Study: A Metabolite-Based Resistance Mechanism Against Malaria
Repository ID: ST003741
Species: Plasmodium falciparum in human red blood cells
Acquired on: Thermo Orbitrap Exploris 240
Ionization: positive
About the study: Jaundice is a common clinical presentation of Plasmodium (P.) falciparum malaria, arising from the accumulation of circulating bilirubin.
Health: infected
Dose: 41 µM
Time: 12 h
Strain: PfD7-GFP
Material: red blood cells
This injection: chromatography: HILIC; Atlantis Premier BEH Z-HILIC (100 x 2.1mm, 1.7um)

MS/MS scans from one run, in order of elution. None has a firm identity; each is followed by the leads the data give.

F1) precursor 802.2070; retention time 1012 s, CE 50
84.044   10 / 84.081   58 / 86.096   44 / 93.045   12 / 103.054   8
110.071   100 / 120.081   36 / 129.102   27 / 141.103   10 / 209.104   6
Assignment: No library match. No confident formula. Small ions: 129.102 C6H13N2O+, 120.081 C8H10N+, 110.071 C5H8N3+, 103.054 C8H7+, 93.045 C5H5N2+, 86.096 C5H12N+, 84.081 C5H10N+, 84.044 C4H6NO+. Possible markers: 120.081 (phenylalanine immonium), 110.071 (histidine immonium), 86.096 (leucine or isoleucine immonium). The spectrum may be mixed.

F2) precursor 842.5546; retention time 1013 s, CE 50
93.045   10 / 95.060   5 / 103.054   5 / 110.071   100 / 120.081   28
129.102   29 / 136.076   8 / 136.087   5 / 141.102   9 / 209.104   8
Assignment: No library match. No confident formula. Small ions: 141.102 C7H13N2O+, 136.087 C7H10N3+, 136.076 C8H10NO+, 129.102 C6H13N2O+, 120.081 C8H10N+, 110.071 C5H8N3+, 103.054 C8H7+, 95.060 C5H7N2+, 93.045 C5H5N2+. Possible markers: 120.081 (phenylalanine immonium), 110.071 (histidine immonium). The spectrum may be mixed.

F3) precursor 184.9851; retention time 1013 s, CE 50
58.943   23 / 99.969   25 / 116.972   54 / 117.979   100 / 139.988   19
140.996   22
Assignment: Likely inorganic or metal-containing ion. (p = 0.80)

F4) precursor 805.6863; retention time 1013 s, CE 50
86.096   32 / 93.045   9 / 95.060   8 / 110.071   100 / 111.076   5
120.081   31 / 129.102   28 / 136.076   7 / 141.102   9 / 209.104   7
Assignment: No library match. No confident formula. Small ions: 141.102 C7H13N2O+, 136.076 C8H10NO+, 129.102 C6H13N2O+, 120.081 C8H10N+, 110.071 C5H8N3+, 95.060 C5H7N2+, 93.045 C5H5N2+, 86.096 C5H12N+. Possible markers: 120.081 (phenylalanine immonium), 110.071 (histidine immonium), 86.096 (leucine or isoleucine immonium). The spectrum may be mixed.

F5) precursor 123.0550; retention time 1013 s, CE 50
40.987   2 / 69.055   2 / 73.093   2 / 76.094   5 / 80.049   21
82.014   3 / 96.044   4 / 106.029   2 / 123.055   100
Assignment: Likely formula C6H6N2O ([M+H]+, ion C6H7N2O+). This scan alone may not settle the call. (p = 0.90).
Fragment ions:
m/z 123.055 precursor
m/z 106.029 C6H4NO+ (loss of NH3)
m/z 96.044 C5H6NO+ (loss of HCN)
m/z 80.049 C5H6N+ (loss of HNCO)
Possible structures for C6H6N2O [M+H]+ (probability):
Nicotinamide, NC(=O)c1cccnc1 (0.30)
Isonicotinamide, NC(=O)c1ccncc1 (0.30)
none of these (0.40)

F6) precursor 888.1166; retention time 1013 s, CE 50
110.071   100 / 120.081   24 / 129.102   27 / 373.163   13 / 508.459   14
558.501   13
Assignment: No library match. No confident formula. Small ions: 129.102 C6H13N2O+, 110.071 C5H8N3+. Possible markers: 110.071 (histidine immonium). The spectrum may be mixed.

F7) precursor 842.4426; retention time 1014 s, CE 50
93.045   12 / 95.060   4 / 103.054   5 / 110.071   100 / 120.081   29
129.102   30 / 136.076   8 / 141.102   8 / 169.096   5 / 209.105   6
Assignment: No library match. No confident formula. Small ions: 141.102 C7H13N2O+, 136.076 C8H10NO+, 129.102 C6H13N2O+, 120.081 C8H10N+, 110.071 C5H8N3+, 93.045 C5H5N2+. Possible markers: 120.081 (phenylalanine immonium), 110.071 (histidine immonium). The spectrum may be mixed.

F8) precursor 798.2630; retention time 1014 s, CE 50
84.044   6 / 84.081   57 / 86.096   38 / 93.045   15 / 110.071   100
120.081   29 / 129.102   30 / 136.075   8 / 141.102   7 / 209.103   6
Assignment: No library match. No confident formula. Small ions: 141.102 C7H13N2O+, 136.075 C8H10NO+, 129.102 C6H13N2O+, 120.081 C8H10N+, 110.071 C5H8N3+, 93.045 C5H5N2+, 86.096 C5H12N+, 84.081 C5H10N+, 84.044 C4H6NO+. Possible markers: 120.081 (phenylalanine immonium), 110.071 (histidine immonium), 86.096 (leucine or isoleucine immonium). The spectrum may be mixed.

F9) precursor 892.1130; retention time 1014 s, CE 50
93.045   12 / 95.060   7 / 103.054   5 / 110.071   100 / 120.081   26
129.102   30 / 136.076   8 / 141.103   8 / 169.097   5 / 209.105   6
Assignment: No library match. No confident formula. Small ions: 169.097 C8H13N2O2+, 141.103 C7H13N2O+, 136.076 C8H10NO+, 129.102 C6H13N2O+, 120.081 C8H10N+, 110.071 C5H8N3+, 95.060 C5H7N2+, 93.045 C5H5N2+. Possible markers: 120.081 (phenylalanine immonium), 110.071 (histidine immonium). The spectrum may be mixed.

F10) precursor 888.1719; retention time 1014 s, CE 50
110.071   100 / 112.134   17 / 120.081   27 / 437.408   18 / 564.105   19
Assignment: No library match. No confident formula. Small ions: 120.081 C8H10N+, 110.071 C5H8N3+. Possible markers: 120.081 (phenylalanine immonium), 110.071 (histidine immonium). The spectrum may be mixed.

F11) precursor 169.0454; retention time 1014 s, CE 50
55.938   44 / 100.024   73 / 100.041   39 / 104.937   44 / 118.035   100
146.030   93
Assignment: Reads as magnesium adduct ion (MgC5H9N2O3+). (p = 0.67)

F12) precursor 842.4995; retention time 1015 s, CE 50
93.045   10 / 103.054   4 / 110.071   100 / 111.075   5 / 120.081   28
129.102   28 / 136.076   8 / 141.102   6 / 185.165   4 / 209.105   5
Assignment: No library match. No confident formula. Small ions: 141.102 C7H13N2O+, 136.076 C8H10NO+, 129.102 C6H13N2O+, 120.081 C8H10N+, 110.071 C5H8N3+, 93.045 C5H5N2+. Possible markers: 120.081 (phenylalanine immonium), 110.071 (histidine immonium). The spectrum may be mixed.

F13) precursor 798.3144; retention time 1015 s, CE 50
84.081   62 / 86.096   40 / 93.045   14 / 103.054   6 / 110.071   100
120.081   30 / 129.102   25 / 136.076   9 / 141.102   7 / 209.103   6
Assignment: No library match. No confident formula. Small ions: 141.102 C7H13N2O+, 136.076 C8H10NO+, 129.102 C6H13N2O+, 120.081 C8H10N+, 110.071 C5H8N3+, 103.054 C8H7+, 93.045 C5H5N2+, 86.096 C5H12N+, 84.081 C5H10N+. Possible markers: 120.081 (phenylalanine immonium), 110.071 (histidine immonium), 86.096 (leucine or isoleucine immonium). The spectrum may be mixed.

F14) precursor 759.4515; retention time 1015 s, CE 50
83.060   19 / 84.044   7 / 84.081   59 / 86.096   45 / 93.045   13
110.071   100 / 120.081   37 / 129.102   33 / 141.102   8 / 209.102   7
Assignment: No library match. No confident formula. Small ions: 141.102 C7H13N2O+, 129.102 C6H13N2O+, 120.081 C8H10N+, 110.071 C5H8N3+, 93.045 C5H5N2+, 86.096 C5H12N+, 84.081 C5H10N+, 84.044 C4H6NO+, 83.060 C4H7N2+. Possible markers: 120.081 (phenylalanine immonium), 110.071 (histidine immonium), 86.096 (leucine or isoleucine immonium). The spectrum may be mixed.

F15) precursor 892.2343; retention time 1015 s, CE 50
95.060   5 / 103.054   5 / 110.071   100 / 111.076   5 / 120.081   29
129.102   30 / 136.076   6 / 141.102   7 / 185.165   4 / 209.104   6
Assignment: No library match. No confident formula. Small ions: 141.102 C7H13N2O+, 136.076 C8H10NO+, 129.102 C6H13N2O+, 120.081 C8H10N+, 110.071 C5H8N3+. Possible markers: 120.081 (phenylalanine immonium), 110.071 (histidine immonium). The spectrum may be mixed.

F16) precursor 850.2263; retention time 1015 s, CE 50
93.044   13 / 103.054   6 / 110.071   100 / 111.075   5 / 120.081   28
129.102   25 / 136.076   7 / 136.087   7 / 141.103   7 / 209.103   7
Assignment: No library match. No confident formula. Small ions: 136.087 C7H10N3+, 136.076 C8H10NO+, 129.102 C6H13N2O+, 120.081 C8H10N+, 110.071 C5H8N3+, 103.054 C8H7+, 93.044 C5H5N2+. Possible markers: 120.081 (phenylalanine immonium), 110.071 (histidine immonium). The spectrum may be mixed.

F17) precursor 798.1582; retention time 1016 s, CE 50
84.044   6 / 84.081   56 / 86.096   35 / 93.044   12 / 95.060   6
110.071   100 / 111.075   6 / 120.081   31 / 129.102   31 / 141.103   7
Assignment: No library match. No confident formula. Small ions: 141.103 C7H13N2O+, 129.102 C6H13N2O+, 120.081 C8H10N+, 110.071 C5H8N3+, 95.060 C5H7N2+, 93.044 C5H5N2+, 86.096 C5H12N+, 84.081 C5H10N+, 84.044 C4H6NO+. Possible markers: 120.081 (phenylalanine immonium), 110.071 (histidine immonium), 86.096 (leucine or isoleucine immonium). The spectrum may be mixed.

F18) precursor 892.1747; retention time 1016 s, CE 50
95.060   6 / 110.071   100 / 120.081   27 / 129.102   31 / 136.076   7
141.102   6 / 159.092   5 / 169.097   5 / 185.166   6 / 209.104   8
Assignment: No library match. No confident formula. Small ions: 169.097 C8H13N2O2+, 141.102 C7H13N2O+, 136.076 C8H10NO+, 129.102 C6H13N2O+, 120.081 C8H10N+, 110.071 C5H8N3+, 95.060 C5H7N2+. Possible markers: 120.081 (phenylalanine immonium), 110.071 (histidine immonium). The spectrum may be mixed.

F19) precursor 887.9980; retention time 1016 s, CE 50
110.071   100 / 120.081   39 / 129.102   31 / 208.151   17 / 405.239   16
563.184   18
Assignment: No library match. No confident formula. Small ions: 129.102 C6H13N2O+, 120.081 C8H10N+, 110.071 C5H8N3+. Possible markers: 120.081 (phenylalanine immonium), 110.071 (histidine immonium). The spectrum may be mixed.

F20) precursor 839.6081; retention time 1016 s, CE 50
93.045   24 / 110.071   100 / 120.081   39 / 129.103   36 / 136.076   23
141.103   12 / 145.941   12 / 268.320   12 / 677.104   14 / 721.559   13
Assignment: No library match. No confident formula. Small ions: 136.076 C8H10NO+, 120.081 C8H10N+, 110.071 C5H8N3+, 93.045 C5H5N2+. Possible markers: 136.076 (tyrosine immonium), 120.081 (phenylalanine immonium), 110.071 (histidine immonium). The spectrum may be mixed.

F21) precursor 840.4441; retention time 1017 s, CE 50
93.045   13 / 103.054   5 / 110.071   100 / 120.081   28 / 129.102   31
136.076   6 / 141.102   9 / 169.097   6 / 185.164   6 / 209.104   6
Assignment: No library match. No confident formula. Small ions: 169.097 C8H13N2O2+, 141.102 C7H13N2O+, 136.076 C8H10NO+, 129.102 C6H13N2O+, 120.081 C8H10N+, 110.071 C5H8N3+, 103.054 C8H7+, 93.045 C5H5N2+. Possible markers: 120.081 (phenylalanine immonium), 110.071 (histidine immonium). The spectrum may be mixed.

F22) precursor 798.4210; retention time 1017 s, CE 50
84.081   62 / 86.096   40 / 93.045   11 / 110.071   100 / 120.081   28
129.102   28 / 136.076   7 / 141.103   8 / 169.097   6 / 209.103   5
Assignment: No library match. No confident formula. Small ions: 169.097 C8H13N2O2+, 141.103 C7H13N2O+, 136.076 C8H10NO+, 129.102 C6H13N2O+, 120.081 C8H10N+, 110.071 C5H8N3+, 93.045 C5H5N2+, 86.096 C5H12N+, 84.081 C5H10N+. Possible markers: 120.081 (phenylalanine immonium), 110.071 (histidine immonium), 86.096 (leucine or isoleucine immonium). The spectrum may be mixed.

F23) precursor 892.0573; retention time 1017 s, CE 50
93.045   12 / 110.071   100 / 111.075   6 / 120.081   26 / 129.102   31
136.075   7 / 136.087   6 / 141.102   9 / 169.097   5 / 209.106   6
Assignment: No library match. No confident formula. Small ions: 169.097 C8H13N2O2+, 141.102 C7H13N2O+, 136.087 C7H10N3+, 136.075 C8H10NO+, 129.102 C6H13N2O+, 120.081 C8H10N+, 110.071 C5H8N3+, 93.045 C5H5N2+. Possible markers: 120.081 (phenylalanine immonium), 110.071 (histidine immonium). The spectrum may be mixed.

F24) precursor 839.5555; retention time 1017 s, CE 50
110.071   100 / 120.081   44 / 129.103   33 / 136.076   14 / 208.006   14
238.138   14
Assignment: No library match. No confident formula. Small ions: 136.076 C8H10NO+, 110.071 C5H8N3+. Possible markers: 110.071 (histidine immonium). The spectrum may be mixed.

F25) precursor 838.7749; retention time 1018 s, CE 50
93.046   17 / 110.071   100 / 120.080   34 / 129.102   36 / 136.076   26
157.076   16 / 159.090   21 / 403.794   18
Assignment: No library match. No confident formula. Small ions: 157.076 C10H9N2+, 129.102 C6H13N2O+, 120.080 C8H10N+, 110.071 C5H8N3+. Possible markers: 120.080 (phenylalanine immonium), 110.071 (histidine immonium). The spectrum may be mixed.

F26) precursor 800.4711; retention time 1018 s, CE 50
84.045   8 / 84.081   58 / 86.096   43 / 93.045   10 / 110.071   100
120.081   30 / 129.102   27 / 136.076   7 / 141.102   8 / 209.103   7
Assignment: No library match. No confident formula. Small ions: 141.102 C7H13N2O+, 136.076 C8H10NO+, 129.102 C6H13N2O+, 120.081 C8H10N+, 110.071 C5H8N3+, 93.045 C5H5N2+, 86.096 C5H12N+, 84.081 C5H10N+, 84.045 C4H6NO+. Possible markers: 120.081 (phenylalanine immonium), 110.071 (histidine immonium), 86.096 (leucine or isoleucine immonium). The spectrum may be mixed.

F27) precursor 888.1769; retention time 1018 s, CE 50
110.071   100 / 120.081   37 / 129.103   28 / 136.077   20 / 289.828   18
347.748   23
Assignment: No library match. No confident formula. Small ions: 120.081 C8H10N+, 110.071 C5H8N3+. Possible markers: 120.081 (phenylalanine immonium), 110.071 (histidine immonium). The spectrum may be mixed.

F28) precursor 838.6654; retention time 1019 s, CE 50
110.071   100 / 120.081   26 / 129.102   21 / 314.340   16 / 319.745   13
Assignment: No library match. No confident formula. Small ions: 129.102 C6H13N2O+, 120.081 C8H10N+, 110.071 C5H8N3+. Possible markers: 120.081 (phenylalanine immonium), 110.071 (histidine immonium). The spectrum may be mixed.

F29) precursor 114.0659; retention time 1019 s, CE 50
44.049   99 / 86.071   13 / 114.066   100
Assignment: Likely Creatinine, CN1CC(=O)NC1=N (C4H7N3O, [M+H]+). (p = 0.85).
Fragment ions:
m/z 114.066 precursor
m/z 86.071 C3H8N3+ (loss of CO)
m/z 44.049 C2H6N+ (loss of C2H2N2O)
Possible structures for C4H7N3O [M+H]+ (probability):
Creatinine, CN1CC(=O)NC1=N (0.85)
none of these (0.15)

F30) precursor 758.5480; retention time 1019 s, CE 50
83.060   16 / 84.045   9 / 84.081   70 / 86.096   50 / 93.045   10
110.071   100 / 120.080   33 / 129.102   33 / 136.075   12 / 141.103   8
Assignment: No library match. No confident formula. Small ions: 136.075 C8H10NO+, 129.102 C6H13N2O+, 120.080 C8H10N+, 110.071 C5H8N3+, 93.045 C5H5N2+, 86.096 C5H12N+, 84.081 C5H10N+, 84.045 C4H6NO+, 83.060 C4H7N2+. Possible markers: 120.080 (phenylalanine immonium), 110.071 (histidine immonium), 86.096 (leucine or isoleucine immonium). The spectrum may be mixed.
